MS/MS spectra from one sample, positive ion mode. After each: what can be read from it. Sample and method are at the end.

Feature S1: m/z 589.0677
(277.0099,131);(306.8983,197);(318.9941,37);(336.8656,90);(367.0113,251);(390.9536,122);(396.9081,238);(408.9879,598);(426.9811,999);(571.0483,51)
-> Reads as inorganic or metal-containing ion. tR 15.7 min. Collision energy 35.

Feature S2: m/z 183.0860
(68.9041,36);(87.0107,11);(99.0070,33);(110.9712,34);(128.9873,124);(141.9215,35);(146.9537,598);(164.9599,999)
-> Ion formula probably C6H15O6+. A better scan would help confirm this. Some main peaks are unassigned, so the spectrum may be mixed. tR 14.4 min. Collision energy 35.

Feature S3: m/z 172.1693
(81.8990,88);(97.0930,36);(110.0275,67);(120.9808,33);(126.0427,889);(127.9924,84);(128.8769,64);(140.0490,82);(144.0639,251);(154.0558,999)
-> Ion formula probably C10H22NO+. A better scan would help confirm this. Some main peaks are unassigned, so the spectrum may be mixed. tR 15.9 min. Collision energy 35.

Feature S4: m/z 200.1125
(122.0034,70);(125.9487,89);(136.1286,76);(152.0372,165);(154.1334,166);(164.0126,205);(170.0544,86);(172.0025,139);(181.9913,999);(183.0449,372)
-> Ion formula probably C6H18NO6+. Another ion of the same compound would help confirm this. Some main peaks are unassigned, so the spectrum may be mixed. tR 16.5 min. Collision energy 35.

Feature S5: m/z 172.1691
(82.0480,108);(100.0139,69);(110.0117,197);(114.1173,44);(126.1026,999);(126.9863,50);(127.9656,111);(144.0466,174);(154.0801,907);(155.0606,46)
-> Ion formula probably C10H22NO+. A better scan would help confirm this. Some main peaks are unassigned, so the spectrum may be mixed. tR 16.8 min. Collision energy 35.

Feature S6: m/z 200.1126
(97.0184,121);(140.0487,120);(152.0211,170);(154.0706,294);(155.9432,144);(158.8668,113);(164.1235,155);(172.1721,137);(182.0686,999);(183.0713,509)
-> Ion formula probably C6H18NO6+. Another ion of the same compound would help confirm this. Some main peaks are unassigned, so the spectrum may be mixed. tR 16.4 min. Collision energy 35.

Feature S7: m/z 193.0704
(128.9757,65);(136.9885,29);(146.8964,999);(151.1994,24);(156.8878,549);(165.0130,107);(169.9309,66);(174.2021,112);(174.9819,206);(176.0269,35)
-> Ion formula probably C7H13O6+. A better scan would help confirm this. Some main peaks are unassigned, so the spectrum may be mixed. tR 14.1 min. Collision energy 35.

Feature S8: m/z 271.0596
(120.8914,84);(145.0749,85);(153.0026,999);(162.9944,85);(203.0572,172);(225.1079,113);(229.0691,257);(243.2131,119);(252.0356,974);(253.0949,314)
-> Ion formula probably C15H11O5+. A better scan would help confirm this. tR 14.3 min. Collision energy 35.

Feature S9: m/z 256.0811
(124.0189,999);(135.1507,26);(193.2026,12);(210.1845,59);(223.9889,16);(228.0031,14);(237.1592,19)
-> Ion formula probably C11H14NO6+. tR 13.7 min. Collision energy 35.
Chance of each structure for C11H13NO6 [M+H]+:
- ribosylnicotinic acid, O=C([O-])c1ccc[n+](C2OC(CO)C(O)C2O)c1, p=14%
- other, p=86%

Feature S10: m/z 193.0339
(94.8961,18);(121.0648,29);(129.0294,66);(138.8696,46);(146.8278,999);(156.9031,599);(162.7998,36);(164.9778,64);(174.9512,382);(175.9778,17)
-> Reads as inorganic or metal-containing ion. The spectrum may be mixed. tR 15.3 min. Collision energy 35.

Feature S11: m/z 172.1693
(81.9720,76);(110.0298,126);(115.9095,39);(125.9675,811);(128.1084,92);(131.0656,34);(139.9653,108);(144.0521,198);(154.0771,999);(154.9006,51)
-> Ion formula probably C10H22NO+. Some main peaks are unassigned, so the spectrum may be mixed. tR 16.1 min. Collision energy 35.

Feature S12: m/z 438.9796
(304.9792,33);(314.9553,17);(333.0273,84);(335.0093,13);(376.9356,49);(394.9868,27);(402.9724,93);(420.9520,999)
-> Reads as inorganic or metal-containing ion. A better scan would help confirm this. tR 15.2 min. Collision energy 35.

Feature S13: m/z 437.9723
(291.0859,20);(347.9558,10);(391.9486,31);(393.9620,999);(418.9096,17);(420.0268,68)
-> Reads as inorganic or metal-containing ion. tR 15.8 min. Collision energy 35.

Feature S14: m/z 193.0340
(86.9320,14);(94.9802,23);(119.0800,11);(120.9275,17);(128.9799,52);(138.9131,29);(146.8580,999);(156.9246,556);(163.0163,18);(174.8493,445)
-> Reads as inorganic or metal-containing ion. The spectrum may be mixed. tR 15.5 min. Collision energy 35.

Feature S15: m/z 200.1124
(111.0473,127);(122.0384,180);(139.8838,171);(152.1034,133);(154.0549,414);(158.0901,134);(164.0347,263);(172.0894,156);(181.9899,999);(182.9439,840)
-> Ion formula probably C6H18NO6+. Another ion of the same compound would help confirm this. Some main peaks are unassigned, so the spectrum may be mixed. tR 17.1 min. Collision energy 35.

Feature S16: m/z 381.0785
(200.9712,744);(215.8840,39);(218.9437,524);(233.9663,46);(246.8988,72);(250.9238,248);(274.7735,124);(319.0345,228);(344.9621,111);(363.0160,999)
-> Reads as inorganic or metal-containing ion. tR 15.3 min. Collision energy 35.

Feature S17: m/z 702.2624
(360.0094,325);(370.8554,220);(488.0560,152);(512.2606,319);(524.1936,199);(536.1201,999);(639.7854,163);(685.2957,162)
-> Not annotated. tR 16.9 min. Collision energy 35.

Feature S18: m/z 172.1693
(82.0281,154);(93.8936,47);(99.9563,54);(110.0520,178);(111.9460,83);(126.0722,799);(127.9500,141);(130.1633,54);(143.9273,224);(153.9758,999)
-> Ion formula probably C10H22NO+. Some main peaks are unassigned, so the spectrum may be mixed. tR 16.7 min. Collision energy 35.

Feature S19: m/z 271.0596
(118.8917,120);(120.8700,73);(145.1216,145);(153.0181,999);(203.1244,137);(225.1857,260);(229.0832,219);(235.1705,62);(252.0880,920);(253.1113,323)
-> Ion formula probably C15H11O5+. tR 14.3 min. Collision energy 35.

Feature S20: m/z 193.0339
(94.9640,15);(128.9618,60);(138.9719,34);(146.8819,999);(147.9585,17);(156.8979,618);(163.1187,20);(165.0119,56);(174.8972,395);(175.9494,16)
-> Reads as inorganic or metal-containing ion. The spectrum may be mixed. tR 16.0 min. Collision energy 35.

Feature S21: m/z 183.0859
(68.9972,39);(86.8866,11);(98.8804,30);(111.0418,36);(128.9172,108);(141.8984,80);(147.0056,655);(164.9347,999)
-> Reads as inorganic or metal-containing ion. A better scan would help confirm this. The spectrum may be mixed. tR 16.2 min. Collision energy 35.

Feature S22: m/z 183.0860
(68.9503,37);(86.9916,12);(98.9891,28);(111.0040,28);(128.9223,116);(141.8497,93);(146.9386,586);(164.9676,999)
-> Ion formula probably C6H15O6+. Some main peaks are unassigned, so the spectrum may be mixed. tR 17.4 min. Collision energy 35.

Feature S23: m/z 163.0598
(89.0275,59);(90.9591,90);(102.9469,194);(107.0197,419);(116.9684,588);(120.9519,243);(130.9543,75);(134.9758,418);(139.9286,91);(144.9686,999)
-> Ion formula probably C6H11O5+. Another ion of the same compound would help confirm this. Some main peaks are unassigned, so the spectrum may be mixed. tR 17.3 min. Collision energy 35.

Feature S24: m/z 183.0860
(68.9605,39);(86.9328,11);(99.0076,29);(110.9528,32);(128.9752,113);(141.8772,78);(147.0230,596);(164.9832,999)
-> Reads as inorganic or metal-containing ion. A better scan would help confirm this. The spectrum may be mixed. tR 16.2 min. Collision energy 35.

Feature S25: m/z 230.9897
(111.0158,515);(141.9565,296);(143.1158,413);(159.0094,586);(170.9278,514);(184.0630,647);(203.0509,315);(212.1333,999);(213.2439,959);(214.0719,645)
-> Unassigned. tR 16.1 min. Collision energy 35.

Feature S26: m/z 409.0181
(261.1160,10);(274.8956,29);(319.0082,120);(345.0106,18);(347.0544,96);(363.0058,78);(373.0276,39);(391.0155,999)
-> Reads as inorganic or metal-containing ion. A better scan would help confirm this. The spectrum may be mixed. tR 15.4 min. Collision energy 35.

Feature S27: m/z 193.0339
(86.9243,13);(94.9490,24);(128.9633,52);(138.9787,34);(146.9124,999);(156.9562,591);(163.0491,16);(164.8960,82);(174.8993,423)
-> Reads as inorganic or metal-containing ion. The spectrum may be mixed. tR 16.0 min. Collision energy 35.

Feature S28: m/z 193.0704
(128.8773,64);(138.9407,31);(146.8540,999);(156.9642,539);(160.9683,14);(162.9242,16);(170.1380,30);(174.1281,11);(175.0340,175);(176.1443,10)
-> Ion formula probably C7H13O6+. A better scan would help confirm this. Some main peaks are unassigned, so the spectrum may be mixed. The spectrum may be mixed. tR 14.2 min. Collision energy 35.

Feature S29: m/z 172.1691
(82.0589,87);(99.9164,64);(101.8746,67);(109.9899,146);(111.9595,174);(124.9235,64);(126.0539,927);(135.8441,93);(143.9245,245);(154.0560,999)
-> Ion formula probably C10H22NO+. A better scan would help confirm this. Some main peaks are unassigned, so the spectrum may be mixed. The spectrum may be mixed. tR 17.3 min. Collision energy 35.

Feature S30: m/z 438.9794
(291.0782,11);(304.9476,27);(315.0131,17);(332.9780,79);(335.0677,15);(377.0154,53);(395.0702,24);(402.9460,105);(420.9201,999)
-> Reads as inorganic or metal-containing ion. A better scan would help confirm this. tR 15.2 min. Collision energy 35.

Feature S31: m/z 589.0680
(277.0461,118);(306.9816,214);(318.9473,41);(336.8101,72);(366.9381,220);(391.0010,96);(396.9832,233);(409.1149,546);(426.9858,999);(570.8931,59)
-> Reads as inorganic or metal-containing ion. tR 15.7 min. Collision energy 35.

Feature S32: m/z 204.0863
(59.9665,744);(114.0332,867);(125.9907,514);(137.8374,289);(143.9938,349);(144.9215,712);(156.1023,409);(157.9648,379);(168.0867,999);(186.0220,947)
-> Ion formula probably C8H14NO5+. Some main peaks are unassigned, so the spectrum may be mixed. tR 16.4 min. Collision energy 35.

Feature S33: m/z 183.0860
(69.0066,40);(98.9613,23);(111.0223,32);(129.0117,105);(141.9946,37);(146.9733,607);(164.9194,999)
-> Ion formula probably C6H15O6+. A better scan would help confirm this. Some main peaks are unassigned, so the spectrum may be mixed. The spectrum may be mixed. tR 14.5 min. Collision energy 35.

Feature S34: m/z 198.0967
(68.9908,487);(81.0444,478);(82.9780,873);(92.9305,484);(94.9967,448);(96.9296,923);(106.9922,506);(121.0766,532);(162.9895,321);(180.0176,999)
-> Not annotated. tR 17.3 min. Collision energy 35.

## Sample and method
Listed for the study as a whole: Petroselinum crispum, blank sample
Mass spectrometer: LTQ-FT (Thermo Fisher Scientific)
Sample: treatment: greenhouse grown; cultivar: Paramount; tissue: shoot; organism: Petroselinum crispum
Title: LC-MS analysis of parsley
Accession: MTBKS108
